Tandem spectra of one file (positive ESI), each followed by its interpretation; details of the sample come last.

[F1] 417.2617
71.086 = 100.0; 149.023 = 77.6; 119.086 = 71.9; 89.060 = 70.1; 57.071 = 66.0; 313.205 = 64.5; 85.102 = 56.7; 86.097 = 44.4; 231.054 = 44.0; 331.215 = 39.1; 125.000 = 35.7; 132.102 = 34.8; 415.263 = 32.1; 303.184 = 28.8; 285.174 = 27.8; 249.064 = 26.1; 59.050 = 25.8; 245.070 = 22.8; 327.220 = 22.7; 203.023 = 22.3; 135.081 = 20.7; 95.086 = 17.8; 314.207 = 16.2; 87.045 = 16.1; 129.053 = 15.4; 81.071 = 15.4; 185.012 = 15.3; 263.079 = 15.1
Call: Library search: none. Formula: undetermined. Fragments with one fitting formula: 119.086 C9H11+, 89.060 C4H9O2+, 86.097 C5H12N+, 85.102 C6H13+, 71.086 C5H11+. Often a marker: 89.060 (polyethylene glycol unit), 86.097 (leucine or isoleucine immonium); isomers are possible. Retention time: 24.9 min.

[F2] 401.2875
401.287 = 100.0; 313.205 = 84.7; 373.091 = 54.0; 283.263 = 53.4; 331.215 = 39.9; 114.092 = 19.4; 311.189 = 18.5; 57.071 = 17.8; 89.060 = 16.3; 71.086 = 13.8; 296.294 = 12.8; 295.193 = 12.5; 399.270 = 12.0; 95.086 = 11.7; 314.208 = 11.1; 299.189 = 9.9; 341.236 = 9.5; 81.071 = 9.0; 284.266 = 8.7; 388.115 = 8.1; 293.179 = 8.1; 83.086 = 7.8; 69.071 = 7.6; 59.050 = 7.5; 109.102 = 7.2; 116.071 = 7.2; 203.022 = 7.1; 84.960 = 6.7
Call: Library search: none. Formula: undetermined. Fragments with one fitting formula: 114.092 C6H12NO+, 95.086 C7H11+, 89.060 C4H9O2+, 71.086 C5H11+, 57.071 C4H9+. Often a marker: 89.060 (polyethylene glycol unit); isomers are possible. Retention time: 24.9 min.

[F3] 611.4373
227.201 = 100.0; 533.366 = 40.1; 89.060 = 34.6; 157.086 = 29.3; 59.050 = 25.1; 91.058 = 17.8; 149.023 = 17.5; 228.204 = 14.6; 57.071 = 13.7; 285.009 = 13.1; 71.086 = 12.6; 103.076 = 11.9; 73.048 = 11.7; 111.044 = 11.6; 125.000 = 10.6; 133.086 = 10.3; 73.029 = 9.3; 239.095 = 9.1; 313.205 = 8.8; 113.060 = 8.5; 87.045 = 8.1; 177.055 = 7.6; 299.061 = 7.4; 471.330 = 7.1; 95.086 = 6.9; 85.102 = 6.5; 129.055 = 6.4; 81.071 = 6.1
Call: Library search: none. Formula: undetermined. Fragments with one fitting formula: 103.076 C5H11O2+, 89.060 C4H9O2+, 71.086 C5H11+, 59.050 C3H7O+, 57.071 C4H9+. Often a marker: 89.060 (polyethylene glycol unit); isomers are possible. Retention time: 24.9 min.

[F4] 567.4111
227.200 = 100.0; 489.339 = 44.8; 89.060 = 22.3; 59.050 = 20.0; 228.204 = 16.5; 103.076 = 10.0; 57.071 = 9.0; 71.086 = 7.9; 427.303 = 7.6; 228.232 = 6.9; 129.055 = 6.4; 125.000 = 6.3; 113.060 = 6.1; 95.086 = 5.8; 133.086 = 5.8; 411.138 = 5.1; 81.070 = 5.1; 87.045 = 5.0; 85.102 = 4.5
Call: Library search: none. Formula: undetermined. Fragments with one fitting formula: 103.076 C5H11O2+, 89.060 C4H9O2+, 71.086 C5H11+, 59.050 C3H7O+, 57.071 C4H9+. Often a marker: 89.060 (polyethylene glycol unit); isomers are possible. Retention time: 24.9 min.

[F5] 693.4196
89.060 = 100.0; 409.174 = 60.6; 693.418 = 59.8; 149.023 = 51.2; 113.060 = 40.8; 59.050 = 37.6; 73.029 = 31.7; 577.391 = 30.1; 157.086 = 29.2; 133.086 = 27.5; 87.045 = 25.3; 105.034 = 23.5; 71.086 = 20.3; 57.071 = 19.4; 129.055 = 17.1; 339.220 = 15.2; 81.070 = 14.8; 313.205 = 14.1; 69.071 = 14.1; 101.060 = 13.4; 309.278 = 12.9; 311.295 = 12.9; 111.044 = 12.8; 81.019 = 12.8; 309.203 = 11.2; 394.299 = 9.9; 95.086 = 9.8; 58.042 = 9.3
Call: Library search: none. Formula: undetermined. Fragments with one fitting formula: 133.086 C6H13O3+, 113.060 C6H9O2+, 89.060 C4H9O2+, 73.029 C3H5O2+, 59.050 C3H7O+. Often a marker: 133.086 (polyethylene glycol unit), 89.060 (polyethylene glycol unit); isomers are possible. Retention time: 24.9 min.

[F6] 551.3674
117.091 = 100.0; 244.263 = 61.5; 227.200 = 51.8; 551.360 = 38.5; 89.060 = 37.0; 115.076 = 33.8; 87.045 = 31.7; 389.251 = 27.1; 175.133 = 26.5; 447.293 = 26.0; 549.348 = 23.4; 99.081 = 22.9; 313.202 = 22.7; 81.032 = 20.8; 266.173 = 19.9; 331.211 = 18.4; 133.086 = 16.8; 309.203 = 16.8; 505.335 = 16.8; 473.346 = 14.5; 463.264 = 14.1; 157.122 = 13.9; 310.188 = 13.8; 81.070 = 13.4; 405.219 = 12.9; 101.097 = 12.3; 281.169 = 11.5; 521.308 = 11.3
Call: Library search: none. Formula: undetermined. Fragments with one fitting formula: 117.091 C6H13O2+, 115.076 C6H11O2+, 99.081 C6H11O+, 89.060 C4H9O2+, 87.045 C4H7O2+. Often a marker: 89.060 (polyethylene glycol unit); isomers are possible. Retention time: 24.9 min.

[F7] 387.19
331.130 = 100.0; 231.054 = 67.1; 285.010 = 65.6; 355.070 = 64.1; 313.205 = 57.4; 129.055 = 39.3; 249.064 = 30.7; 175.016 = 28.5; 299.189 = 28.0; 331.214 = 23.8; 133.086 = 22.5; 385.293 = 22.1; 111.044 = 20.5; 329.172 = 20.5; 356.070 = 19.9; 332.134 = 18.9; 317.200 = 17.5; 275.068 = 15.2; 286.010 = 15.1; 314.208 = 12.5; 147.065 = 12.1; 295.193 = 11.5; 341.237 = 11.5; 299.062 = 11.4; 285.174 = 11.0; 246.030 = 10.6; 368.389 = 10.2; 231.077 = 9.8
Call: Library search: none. Formula: undetermined. Fragments with one fitting formula: 133.086 C6H13O3+, 129.055 C6H9O3+, 111.044 C6H7O2+. Often a marker: 133.086 (polyethylene glycol unit); isomers are possible. Retention time: 24.9 min.

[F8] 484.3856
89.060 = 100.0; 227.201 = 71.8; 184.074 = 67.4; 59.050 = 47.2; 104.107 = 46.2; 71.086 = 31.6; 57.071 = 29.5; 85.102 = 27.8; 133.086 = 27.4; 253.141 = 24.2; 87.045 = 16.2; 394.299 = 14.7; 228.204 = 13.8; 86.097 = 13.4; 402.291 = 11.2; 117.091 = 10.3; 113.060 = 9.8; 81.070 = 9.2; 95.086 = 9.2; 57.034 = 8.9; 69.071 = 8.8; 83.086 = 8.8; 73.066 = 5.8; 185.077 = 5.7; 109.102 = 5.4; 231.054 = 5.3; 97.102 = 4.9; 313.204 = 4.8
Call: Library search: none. Formula: undetermined. Fragments with one fitting formula: 104.107 C5H14NO+, 89.060 C4H9O2+, 85.102 C6H13+, 71.086 C5H11+, 59.050 C3H7O+. Often a marker: 104.107 (choline), 89.060 (polyethylene glycol unit); isomers are possible. Retention time: 24.9 min.

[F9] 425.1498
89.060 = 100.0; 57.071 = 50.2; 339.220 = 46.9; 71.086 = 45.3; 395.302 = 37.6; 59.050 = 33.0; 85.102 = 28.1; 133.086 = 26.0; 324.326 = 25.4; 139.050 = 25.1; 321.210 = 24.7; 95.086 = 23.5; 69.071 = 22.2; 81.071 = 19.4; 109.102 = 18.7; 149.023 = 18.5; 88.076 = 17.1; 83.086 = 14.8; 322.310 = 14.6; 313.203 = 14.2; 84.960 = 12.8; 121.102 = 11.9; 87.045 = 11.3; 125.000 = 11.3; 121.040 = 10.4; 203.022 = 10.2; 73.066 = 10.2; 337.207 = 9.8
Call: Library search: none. Formula: undetermined. Fragments with one fitting formula: 133.086 C6H13O3+, 89.060 C4H9O2+, 85.102 C6H13+, 71.086 C5H11+, 59.050 C3H7O+. Often a marker: 133.086 (polyethylene glycol unit), 89.060 (polyethylene glycol unit); isomers are possible. Retention time: 24.9 min.

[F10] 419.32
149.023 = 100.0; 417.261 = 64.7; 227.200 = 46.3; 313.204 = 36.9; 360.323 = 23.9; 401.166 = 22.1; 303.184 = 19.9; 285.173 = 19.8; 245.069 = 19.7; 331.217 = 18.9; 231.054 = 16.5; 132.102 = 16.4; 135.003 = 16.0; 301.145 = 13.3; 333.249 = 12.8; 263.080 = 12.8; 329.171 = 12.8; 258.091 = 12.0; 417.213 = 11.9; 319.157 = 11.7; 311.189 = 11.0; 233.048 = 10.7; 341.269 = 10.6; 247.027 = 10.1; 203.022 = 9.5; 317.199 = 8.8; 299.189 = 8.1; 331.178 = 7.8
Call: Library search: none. Formula: undetermined. Fragments with one fitting formula: 132.102 C6H14NO2+. Retention time: 24.9 min.

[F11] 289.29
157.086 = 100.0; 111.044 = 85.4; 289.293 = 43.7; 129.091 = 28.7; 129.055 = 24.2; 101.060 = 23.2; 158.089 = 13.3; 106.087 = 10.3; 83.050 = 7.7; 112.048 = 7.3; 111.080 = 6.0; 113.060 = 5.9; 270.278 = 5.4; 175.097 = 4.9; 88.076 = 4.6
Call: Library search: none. Formula: undetermined. Fragments with one fitting formula: 83.050 C5H7O+. Retention time: 24.9 min.

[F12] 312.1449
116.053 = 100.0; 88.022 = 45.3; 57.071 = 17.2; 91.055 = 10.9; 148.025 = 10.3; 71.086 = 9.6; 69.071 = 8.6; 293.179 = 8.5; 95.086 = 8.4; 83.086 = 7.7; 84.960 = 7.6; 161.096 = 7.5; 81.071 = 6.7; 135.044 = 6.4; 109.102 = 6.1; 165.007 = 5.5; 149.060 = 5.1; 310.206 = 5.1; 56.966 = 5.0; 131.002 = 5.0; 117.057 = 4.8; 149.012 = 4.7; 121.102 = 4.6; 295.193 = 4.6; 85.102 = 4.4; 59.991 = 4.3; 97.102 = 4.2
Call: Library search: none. Formula: undetermined. Fragments with one fitting formula: 95.086 C7H11+, 91.055 C7H7+, 83.086 C6H11+, 71.086 C5H11+, 69.071 C5H9+. Retention time: 24.9 min.

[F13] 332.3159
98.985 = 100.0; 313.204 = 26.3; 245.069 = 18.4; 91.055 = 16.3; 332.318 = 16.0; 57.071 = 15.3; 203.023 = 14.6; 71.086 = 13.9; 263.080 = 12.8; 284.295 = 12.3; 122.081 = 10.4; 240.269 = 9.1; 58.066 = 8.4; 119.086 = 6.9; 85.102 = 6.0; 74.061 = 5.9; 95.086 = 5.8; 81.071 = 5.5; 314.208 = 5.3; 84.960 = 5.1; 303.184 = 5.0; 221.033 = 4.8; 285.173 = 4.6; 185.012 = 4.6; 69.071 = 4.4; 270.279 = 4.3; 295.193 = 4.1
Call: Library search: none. Formula: undetermined. Fragments with one fitting formula: 122.081 C4H12NO3+, 119.086 C9H11+, 91.055 C7H7+, 71.086 C5H11+, 58.066 C3H8N+. Often a marker: 91.055 (benzyl or tropylium); isomers are possible. Retention time: 24.9 min.

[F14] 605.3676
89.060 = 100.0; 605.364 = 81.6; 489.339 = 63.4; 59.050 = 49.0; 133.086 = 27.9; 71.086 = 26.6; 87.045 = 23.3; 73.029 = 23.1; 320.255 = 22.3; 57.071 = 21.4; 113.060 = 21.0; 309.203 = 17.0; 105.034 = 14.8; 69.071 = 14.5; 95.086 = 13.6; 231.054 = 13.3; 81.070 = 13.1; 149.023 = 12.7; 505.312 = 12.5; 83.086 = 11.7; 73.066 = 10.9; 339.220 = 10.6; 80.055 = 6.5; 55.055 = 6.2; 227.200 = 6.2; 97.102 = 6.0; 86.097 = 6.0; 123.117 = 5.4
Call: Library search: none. Formula: undetermined. Fragments with one fitting formula: 89.060 C4H9O2+, 87.045 C4H7O2+, 73.029 C3H5O2+, 71.086 C5H11+, 59.050 C3H7O+. Often a marker: 89.060 (polyethylene glycol unit); isomers are possible. Retention time: 24.9 min.

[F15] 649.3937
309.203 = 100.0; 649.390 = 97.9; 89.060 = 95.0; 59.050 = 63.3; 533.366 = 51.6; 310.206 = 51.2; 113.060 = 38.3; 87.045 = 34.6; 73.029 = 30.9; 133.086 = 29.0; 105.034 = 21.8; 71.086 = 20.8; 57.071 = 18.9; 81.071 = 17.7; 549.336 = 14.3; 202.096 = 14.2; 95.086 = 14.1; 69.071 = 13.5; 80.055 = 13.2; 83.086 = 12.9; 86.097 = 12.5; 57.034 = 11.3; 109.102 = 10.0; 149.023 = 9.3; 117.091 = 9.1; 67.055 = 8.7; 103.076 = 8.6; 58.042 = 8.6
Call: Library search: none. Formula: undetermined. Fragments with one fitting formula: 113.060 C6H9O2+, 89.060 C4H9O2+, 87.045 C4H7O2+, 73.029 C3H5O2+, 59.050 C3H7O+. Often a marker: 89.060 (polyethylene glycol unit); isomers are possible. Retention time: 24.9 min.

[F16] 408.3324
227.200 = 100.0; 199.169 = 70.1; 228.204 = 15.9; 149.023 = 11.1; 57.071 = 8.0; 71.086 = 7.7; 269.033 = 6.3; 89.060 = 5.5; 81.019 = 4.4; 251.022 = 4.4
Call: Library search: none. Formula: undetermined. Fragments with one fitting formula: 89.060 C4H9O2+, 71.086 C5H11+, 57.071 C4H9+. Retention time: 25.0 min.

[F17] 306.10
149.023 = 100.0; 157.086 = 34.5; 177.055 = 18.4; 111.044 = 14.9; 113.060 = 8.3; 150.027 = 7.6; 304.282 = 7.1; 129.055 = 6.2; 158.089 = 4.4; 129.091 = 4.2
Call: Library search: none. Formula: undetermined. Fragments with one fitting formula: 113.060 C6H9O2+, 111.044 C6H7O2+. Retention time: 25.0 min.

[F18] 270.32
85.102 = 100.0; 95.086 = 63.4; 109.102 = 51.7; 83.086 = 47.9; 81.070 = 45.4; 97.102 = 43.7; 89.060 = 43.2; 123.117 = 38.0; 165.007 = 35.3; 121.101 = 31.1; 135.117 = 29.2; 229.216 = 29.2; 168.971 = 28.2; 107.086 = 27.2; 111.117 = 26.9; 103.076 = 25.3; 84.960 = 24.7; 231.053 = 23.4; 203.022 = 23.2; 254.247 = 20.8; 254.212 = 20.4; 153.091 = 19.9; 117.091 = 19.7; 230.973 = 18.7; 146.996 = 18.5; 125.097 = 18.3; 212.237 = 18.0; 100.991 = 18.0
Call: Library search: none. Formula: undetermined. Retention time: 25.0 min.

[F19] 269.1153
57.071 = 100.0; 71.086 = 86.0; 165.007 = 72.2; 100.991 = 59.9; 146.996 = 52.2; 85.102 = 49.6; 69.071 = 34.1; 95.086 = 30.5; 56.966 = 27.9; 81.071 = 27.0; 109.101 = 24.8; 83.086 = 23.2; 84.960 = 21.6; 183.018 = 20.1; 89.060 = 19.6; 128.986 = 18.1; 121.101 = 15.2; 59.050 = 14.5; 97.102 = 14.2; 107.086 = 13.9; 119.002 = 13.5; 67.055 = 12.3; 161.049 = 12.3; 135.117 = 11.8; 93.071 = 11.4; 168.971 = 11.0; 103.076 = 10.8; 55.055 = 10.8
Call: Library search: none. Formula: undetermined. Fragments with one fitting formula: 95.086 C7H11+, 85.102 C6H13+, 71.086 C5H11+, 69.071 C5H9+, 57.071 C4H9+. Retention time: 25.0 min.

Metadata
Organism: Theonella swinhoei
Mass spectrometer: Q Exactive
Study design: Extracts of Theonella swinhoei (white chemotype) sponges from Israel and Japan were analysed by LC-MS to study production of theonellamide peptides. Runs cover whole sponge, separated cell fractions and different extraction or acquisition settings.
Preparation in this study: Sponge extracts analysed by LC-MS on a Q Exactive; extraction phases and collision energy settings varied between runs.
Data set: Theonella swinhoei (white chemotype)
